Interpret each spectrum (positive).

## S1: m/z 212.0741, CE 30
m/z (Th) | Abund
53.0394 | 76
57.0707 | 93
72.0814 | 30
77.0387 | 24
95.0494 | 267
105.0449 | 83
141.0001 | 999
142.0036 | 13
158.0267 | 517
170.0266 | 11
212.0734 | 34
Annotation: C10H14NO2S+; most likely C10H13NO2S as [M+H]+. No structure assigned. Class: Benzene and substituted derivatives. Estimated probability 0.78. Elutes at 0.5 min.
Peak formulas, by exact mass: 53.0394 C4H5+ (loss of C6H9NO2S); 57.0707 C4H9+ (loss of C6H5NO2S); 95.0494 C6H7O+ (loss of C4H7NOS); 141.0001 C6H5O2S+ (loss of C4H9N); 158.0267 C6H8NO2S+ (loss of C4H6); 212.0734 C10H14NO2S+ precursor

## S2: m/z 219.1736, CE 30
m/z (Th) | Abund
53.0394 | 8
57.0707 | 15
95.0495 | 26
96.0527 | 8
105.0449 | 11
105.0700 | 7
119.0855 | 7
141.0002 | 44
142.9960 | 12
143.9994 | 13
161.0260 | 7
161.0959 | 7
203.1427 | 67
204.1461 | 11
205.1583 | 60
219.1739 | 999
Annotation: Ion formula probably C15H23O+. Estimated probability 0.69. Elutes at 0.5 min.
Peak formulas, by exact mass: 53.0394 C4H5+ (loss of C11H18O); 57.0707 C4H9+ (loss of C11H14O); 95.0495 C6H7O+ (loss of C9H16); 105.0700 C8H9+ (loss of C7H14O); 119.0855 C9H11+ (loss of C6H12O); 161.0959 C11H13O+ (loss of C4H10); 203.1427 C14H19O+ (loss of CH4); 205.1583 C14H21O+ (loss of CH2); 219.1739 C15H23O+ precursor

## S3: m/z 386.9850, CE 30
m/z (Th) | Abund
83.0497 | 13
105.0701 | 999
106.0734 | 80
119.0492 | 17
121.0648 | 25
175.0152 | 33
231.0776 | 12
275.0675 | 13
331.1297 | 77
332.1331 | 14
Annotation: By mass alone: 105.0701 C8H9+. Tentative formulas, best first: C13H13BrClN4O3+ (79% of fragment height). The spectrum may be mixed. Elutes at 2.0 min.

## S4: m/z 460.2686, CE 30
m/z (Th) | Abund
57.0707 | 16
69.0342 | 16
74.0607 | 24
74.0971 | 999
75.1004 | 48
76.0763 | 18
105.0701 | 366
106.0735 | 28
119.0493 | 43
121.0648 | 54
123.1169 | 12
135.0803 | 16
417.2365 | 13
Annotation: Tentative formulas, best first: C26H38NO6+ (81% of fragment height). If C26H38NO6+: assigned ions: 121.0648 C8H9O+, 119.0493 C8H7O+, 105.0701 C8H9+, 74.0971 C4H12N+. Elutes at 2.2 min.

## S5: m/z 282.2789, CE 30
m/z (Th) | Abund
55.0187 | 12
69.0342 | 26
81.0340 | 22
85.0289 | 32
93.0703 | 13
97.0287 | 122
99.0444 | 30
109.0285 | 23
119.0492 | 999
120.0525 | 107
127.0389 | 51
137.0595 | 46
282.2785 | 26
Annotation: Ion formula probably C18H36NO+. The spectrum may be mixed. Elutes at 2.2 min.

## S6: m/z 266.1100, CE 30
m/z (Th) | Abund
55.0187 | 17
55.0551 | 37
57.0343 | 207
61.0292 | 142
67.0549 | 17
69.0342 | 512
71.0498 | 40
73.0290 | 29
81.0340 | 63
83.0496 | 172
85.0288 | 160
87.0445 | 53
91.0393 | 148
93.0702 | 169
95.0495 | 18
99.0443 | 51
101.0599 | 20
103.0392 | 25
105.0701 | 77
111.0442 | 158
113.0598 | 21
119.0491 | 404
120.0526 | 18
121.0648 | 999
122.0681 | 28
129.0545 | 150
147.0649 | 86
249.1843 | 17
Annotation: The ion is C14H17O5+. The selected precursor is its M+1 isotope peak. Estimated probability 0.97. Elutes at 2.2 min.

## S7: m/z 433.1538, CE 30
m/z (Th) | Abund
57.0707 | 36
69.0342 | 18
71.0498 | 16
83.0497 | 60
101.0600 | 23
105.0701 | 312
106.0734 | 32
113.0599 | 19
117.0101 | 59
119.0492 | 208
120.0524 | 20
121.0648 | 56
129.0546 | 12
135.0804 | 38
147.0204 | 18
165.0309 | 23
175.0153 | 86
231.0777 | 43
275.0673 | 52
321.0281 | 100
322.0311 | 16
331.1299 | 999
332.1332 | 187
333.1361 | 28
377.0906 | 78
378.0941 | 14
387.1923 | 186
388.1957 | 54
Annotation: By mass alone: 121.0648 C8H9O+, 105.0701 C8H9+, 83.0497 C5H7O+. The spectrum may be mixed. Elutes at 2.8 min.

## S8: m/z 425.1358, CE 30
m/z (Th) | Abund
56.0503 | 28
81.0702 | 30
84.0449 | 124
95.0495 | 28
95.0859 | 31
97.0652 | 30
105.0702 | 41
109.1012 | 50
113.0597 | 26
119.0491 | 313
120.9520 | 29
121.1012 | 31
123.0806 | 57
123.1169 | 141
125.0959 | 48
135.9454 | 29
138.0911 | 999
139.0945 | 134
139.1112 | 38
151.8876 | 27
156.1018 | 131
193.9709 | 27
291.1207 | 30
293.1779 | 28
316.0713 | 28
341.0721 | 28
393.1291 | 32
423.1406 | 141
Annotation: The ion is C22H26KO6+. Another ion of the same compound would help confirm this. Some main peaks are unassigned, so the spectrum may be mixed. Elutes at 2.9 min.

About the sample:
Species: Cricetulus griseus
Mass spectrometer: Thermo Q Exactive Orbitrap
Study design: Lipidomics of Golgi membrane from Chinese hamster ovary cells to detect short acyl chain phosphatidylcholines. The finding suggests how short phosphatidic acid and diacylglycerol could be generated for COPI vesicle fission. Only one run is present, so there is no comparison.
Run details: extract: acidified chloroform/methanol (1:2); material: Golgi membrane from CHO cells; chromatography: Reversed phase; ACQUITY BEH C8 column (2.1 × 100 mm, 1.7 µm); Golgi membrane sample
Dataset: Analysis of short chain phosphatidylcholine (PC) on the Golgi membrane
Repository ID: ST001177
